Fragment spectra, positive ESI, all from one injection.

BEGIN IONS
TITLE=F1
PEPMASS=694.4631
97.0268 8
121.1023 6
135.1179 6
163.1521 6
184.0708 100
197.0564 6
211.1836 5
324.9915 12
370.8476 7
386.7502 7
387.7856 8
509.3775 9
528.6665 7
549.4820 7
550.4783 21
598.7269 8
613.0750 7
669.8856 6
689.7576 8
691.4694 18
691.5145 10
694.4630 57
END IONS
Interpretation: Composition C35H69NO10P+; not identified further. A better scan would help confirm this. RT 10.4 min.

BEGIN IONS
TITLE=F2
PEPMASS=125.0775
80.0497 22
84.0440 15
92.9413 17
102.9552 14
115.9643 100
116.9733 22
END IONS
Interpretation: Not annotated. RT 10.4 min.

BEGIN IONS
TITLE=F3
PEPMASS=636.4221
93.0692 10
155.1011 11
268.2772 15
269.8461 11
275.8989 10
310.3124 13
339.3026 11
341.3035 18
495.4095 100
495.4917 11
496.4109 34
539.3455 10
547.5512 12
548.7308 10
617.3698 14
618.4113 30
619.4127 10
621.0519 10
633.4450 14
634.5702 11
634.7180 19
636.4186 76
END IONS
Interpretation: Best ion formula, uncertain: C32H63NO9P+. RT 10.4 min.

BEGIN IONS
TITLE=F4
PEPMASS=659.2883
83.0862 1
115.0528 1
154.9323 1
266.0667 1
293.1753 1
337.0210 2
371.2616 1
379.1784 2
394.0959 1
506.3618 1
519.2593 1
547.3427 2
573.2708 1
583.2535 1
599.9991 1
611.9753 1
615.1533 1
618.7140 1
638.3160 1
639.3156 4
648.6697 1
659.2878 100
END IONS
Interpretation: Unassigned. RT 10.8 min.

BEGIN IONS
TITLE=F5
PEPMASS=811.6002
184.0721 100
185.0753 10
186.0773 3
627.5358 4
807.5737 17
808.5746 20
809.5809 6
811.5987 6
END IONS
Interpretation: A weak lead: PC 38:4, C46H84NO8P, [M+H]+. What was isolated is the M+1 isotope of that ion. RT 11.3 min.

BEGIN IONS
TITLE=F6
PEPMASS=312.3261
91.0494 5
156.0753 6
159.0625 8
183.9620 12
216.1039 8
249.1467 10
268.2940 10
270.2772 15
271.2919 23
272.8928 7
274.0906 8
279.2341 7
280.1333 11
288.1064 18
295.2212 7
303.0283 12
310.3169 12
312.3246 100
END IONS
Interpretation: Best ion formula, uncertain: C20H42NO+. A better scan would help confirm this. RT 11.5 min.

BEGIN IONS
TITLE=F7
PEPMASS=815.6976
184.0723 100 C5H15NO4P+
185.0739 7
811.5986 9
812.6099 11
813.6066 4
813.6876 4
815.6978 11 precursor
END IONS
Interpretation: C47H96N2O6P+; most likely C47H95N2O6P as [M+H]+. No structure assigned. A better scan would help confirm this. RT 12.3 min.

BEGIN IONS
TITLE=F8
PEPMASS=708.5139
124.9985 5 C2H6O4P+
184.0710 100 C9H12O4+•
185.0750 11
327.0774 8
379.3348 4
413.9128 4
439.2037 17
440.2024 7 C18H35NO9P+
495.2663 19 C23H44O9P+
496.2670 8
551.3250 17
564.4999 5
564.5391 8
565.5648 4
592.3400 4
607.3968 13 C31H60O9P+
608.3975 5
663.4494 28
664.4542 12
705.4370 6
706.5388 25
708.5042 39
END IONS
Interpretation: Best ion formula, uncertain: C37H75NO9P+. A better scan would help confirm this. RT 12.3 min.

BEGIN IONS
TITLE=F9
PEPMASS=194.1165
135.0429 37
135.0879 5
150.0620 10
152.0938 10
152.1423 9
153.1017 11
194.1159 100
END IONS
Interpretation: Best ion formula, uncertain: C11H16NO2+. RT 13.2 min.

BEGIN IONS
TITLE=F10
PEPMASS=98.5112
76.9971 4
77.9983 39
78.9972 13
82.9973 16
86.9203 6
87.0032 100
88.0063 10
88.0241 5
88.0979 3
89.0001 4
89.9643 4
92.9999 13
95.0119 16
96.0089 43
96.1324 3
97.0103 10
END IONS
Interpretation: No confident match or formula. RT 13.5 min.

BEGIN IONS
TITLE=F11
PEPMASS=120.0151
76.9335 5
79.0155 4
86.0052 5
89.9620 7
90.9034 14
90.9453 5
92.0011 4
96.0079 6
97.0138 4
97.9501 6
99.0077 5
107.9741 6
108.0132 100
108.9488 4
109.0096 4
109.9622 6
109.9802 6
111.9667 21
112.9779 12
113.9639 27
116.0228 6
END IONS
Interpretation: Unassigned. RT 13.8 min.

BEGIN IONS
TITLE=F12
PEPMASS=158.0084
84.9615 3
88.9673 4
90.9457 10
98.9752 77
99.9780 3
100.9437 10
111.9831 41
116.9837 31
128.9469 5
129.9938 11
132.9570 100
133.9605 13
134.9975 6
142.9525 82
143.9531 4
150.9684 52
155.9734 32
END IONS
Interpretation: Likely inorganic or metal-containing ion. RT 15.0 min.

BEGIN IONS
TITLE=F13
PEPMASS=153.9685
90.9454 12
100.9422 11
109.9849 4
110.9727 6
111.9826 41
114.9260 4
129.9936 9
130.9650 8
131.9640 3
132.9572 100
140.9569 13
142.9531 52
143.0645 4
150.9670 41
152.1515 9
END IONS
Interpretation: Likely inorganic or metal-containing ion. RT 15.0 min.

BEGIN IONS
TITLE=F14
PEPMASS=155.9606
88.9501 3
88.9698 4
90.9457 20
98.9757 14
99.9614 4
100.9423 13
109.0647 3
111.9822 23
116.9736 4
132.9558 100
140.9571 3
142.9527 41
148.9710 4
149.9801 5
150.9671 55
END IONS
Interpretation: Likely inorganic or metal-containing ion. RT 15.0 min.

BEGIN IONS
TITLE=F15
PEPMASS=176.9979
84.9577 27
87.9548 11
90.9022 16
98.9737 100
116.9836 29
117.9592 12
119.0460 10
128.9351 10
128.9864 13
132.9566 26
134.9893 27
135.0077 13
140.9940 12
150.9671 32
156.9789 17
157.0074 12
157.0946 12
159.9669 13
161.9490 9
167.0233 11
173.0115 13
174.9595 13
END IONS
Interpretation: Best ion formula, uncertain: C6H7Cl2N2+. Some main peaks are unassigned, so the spectrum may be mixed. RT 15.0 min.

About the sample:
Organism or sample type: Mus musculus
Instrument: maXis
This injection: health: autism spectrum disorder model
Title: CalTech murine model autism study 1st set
